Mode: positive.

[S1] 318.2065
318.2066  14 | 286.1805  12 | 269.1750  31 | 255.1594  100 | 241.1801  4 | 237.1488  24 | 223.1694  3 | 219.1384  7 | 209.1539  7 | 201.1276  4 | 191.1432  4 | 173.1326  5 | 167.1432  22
Precursor loses CH4O to 286.1805. Ion formula probably C19H28NO3+. RT 19.7 min.

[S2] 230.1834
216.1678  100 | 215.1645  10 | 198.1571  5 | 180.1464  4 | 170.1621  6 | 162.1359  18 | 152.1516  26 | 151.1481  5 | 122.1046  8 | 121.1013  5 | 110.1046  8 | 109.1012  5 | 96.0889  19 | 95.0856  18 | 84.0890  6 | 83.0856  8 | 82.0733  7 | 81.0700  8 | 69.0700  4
Composition C13H25O3+; not identified further. What was isolated is the M+1 isotope of that ion. RT 19.7 min.

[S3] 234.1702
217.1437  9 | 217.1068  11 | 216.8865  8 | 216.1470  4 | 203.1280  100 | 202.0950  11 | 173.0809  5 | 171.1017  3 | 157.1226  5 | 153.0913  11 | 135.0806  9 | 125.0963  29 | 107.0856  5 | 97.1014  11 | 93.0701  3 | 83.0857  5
Precursor loses CH5N to 203.1280. Main product ions: 203.1280 C10H19O4+, 125.0963 C8H13O+. [M+NH4]+ of C11H20O4; a weak lead is Dimethyl azelate, COC(=O)CCCCCCCC(=O)OC or something close to it. Class: Fatty Acyls. RT 19.7 min.
Structure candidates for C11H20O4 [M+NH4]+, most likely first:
Dimethyl azelate, COC(=O)CCCCCCCC(=O)OC, p=0.31
10-Methoxy-10-oxodecanoic acid, COC(=O)CCCCCCCCC(=O)O, p=0.06
not listed, p=0.63

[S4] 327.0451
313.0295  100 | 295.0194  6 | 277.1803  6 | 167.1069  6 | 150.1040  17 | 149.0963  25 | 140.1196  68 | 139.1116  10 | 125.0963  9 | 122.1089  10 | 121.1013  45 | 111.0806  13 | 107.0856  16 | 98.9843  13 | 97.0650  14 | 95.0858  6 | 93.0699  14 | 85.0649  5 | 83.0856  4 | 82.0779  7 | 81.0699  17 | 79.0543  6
Fragments with one fitting formula: 125.0963 C8H13O+, 121.1013 C9H13+, 111.0806 C7H11O+, 107.0856 C8H11+, 97.0650 C6H9O+, 93.0699 C7H9+, 81.0699 C6H9+, 79.0543 C6H7+. Ranked ion formulas (unconfirmed): C15H16ClO4S+ (score 0.18, explains 97%). RT 19.7 min.

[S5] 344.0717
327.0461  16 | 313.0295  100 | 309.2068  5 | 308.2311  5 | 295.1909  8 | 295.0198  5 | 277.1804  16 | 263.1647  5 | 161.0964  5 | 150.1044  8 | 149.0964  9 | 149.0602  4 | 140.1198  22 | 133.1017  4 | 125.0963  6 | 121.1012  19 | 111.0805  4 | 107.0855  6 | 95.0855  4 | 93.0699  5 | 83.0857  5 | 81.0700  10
Precursor loses NH3 to 327.0461, CH5N to 313.0295. Fragments with one fitting formula: 125.0963 C8H13O+, 121.1012 C9H13+, 107.0855 C8H11+, 93.0699 C7H9+, 81.0700 C6H9+. Ranked ion formulas (unconfirmed): C15H19ClNO4S+ (score 0.25, explains 79%). RT 19.7 min.

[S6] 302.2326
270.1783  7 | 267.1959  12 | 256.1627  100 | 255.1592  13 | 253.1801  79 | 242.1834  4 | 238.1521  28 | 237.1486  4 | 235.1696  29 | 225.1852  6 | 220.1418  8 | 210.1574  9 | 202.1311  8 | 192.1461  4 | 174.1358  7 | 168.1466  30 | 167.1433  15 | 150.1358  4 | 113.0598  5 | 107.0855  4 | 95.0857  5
Precursor loses H2O + NH3 to 267.1959. Assigned ions: 253.1801 C15H25O3+, 235.1696 C15H23O2+, 167.1433 C11H19O+. Likely formula C16H28O4 ([M+NH4]+, ion C16H32NO4+). Some main peaks are unassigned, so the spectrum may be mixed. RT 19.7 min.

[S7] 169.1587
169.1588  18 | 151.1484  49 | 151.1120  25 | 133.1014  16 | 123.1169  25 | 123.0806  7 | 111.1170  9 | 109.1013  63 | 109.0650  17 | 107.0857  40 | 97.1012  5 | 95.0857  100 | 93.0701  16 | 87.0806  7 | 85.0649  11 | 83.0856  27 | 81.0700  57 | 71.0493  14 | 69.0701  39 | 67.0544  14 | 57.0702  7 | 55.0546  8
Precursor loses H2O to 151.1484, C2H6O to 123.1169. Likely formula C11H20O ([M+H]+, ion C11H21O+). RT 19.7 min.
Structure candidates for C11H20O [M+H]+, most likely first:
4,8-Dimethylnona-3,7-dien-2-ol, CC(C)=CCCC(C)=CC(C)O, p=0.05
5,7-dimethylnon-5-en-2-one, CCC(C)C=C(C)CCC(C)=O, p=0.05
6,8-dimethylnon-5-en-2-one, CC(=O)CCC=C(C)CC(C)C, p=0.05
5-methyldec-5-en-2-one, CCCCC=C(C)CCC(C)=O, p=0.05
not listed, p=0.80

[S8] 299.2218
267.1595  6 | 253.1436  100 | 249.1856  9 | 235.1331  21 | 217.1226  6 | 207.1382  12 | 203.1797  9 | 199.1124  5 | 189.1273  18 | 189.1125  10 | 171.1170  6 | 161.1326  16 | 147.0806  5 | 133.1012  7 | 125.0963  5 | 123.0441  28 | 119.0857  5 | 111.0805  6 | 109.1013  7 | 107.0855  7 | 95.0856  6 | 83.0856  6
Composition C17H31O4+; not identified further. A better scan would help confirm this. Some main peaks are unassigned, so the spectrum may be mixed. RT 19.7 min.

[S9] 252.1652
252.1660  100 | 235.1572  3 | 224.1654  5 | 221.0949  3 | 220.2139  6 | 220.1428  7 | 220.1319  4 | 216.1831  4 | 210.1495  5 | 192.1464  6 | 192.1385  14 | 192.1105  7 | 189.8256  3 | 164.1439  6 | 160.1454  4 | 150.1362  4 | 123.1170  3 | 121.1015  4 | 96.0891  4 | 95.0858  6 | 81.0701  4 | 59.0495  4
No confident match or formula. RT 19.7 min.

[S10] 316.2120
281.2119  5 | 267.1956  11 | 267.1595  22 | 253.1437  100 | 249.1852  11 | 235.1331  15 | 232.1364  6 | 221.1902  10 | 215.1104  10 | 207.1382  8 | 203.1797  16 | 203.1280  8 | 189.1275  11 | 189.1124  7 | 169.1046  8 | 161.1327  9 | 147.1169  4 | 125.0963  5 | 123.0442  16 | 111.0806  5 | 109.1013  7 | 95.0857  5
Fragment formulas: 267.1595 C15H23O4+, 253.1437 C14H21O4+, 203.1797 C15H23+, 123.0442 C7H7O2+. Likely formula C16H26O5 ([M+NH4]+, ion C16H30NO5+). RT 19.7 min.

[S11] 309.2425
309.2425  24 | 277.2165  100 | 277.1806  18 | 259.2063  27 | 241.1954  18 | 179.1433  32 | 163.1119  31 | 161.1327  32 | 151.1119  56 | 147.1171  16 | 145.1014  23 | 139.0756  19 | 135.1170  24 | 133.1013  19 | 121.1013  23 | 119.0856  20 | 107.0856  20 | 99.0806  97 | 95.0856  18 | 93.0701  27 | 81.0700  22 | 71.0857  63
Precursor loses CH4O to 277.2165. A weak lead: FA 18:3;O methyl ester, C19H32O3, [M+H]+. RT 19.8 min.

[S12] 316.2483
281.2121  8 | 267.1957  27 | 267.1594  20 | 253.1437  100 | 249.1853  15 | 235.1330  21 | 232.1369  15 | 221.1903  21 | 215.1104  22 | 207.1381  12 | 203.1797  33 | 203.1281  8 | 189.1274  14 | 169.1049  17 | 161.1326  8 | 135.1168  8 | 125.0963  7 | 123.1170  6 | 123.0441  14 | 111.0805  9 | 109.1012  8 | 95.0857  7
Likely formula C17H30O4 ([M+NH4]+, ion C17H34NO4+). Some main peaks are unassigned, so the spectrum may be mixed. RT 19.8 min.

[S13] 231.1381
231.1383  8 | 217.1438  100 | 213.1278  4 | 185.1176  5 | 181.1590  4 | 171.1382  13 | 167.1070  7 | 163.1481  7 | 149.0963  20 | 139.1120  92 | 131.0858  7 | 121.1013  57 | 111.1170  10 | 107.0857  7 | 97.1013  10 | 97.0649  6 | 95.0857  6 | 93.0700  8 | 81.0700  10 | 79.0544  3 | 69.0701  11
Composition C15H19O2+; not identified further. RT 19.8 min.

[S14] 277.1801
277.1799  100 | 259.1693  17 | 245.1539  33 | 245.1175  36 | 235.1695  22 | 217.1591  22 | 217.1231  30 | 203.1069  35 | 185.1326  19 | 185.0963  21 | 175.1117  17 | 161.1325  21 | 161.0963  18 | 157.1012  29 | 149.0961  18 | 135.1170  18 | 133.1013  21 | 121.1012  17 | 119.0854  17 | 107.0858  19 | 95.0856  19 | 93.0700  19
Precursor loses H2O to 259.1693, CH4O to 245.1539, C2H2O to 235.1695, C2H4O2 to 217.1591. Composition C17H25O3+; not identified further. RT 19.8 min.

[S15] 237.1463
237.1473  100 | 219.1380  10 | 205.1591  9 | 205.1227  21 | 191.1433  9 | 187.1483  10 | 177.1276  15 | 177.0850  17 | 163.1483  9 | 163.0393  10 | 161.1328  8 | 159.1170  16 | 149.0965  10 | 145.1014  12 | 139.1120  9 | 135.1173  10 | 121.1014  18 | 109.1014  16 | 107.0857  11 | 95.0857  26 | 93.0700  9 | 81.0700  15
Likely formula C12H22O3 ([M+Na]+, ion C12H22NaO3+). This ion alone may not settle the call. RT 19.8 min.

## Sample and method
Source given for the study: environmental samples
Study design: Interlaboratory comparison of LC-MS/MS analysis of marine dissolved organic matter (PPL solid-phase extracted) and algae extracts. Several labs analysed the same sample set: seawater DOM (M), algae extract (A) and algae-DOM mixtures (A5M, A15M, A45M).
Material: algae extract 45% in marine DOM
Extract: PPL solid-phase extraction
Method: laboratory 24
Title: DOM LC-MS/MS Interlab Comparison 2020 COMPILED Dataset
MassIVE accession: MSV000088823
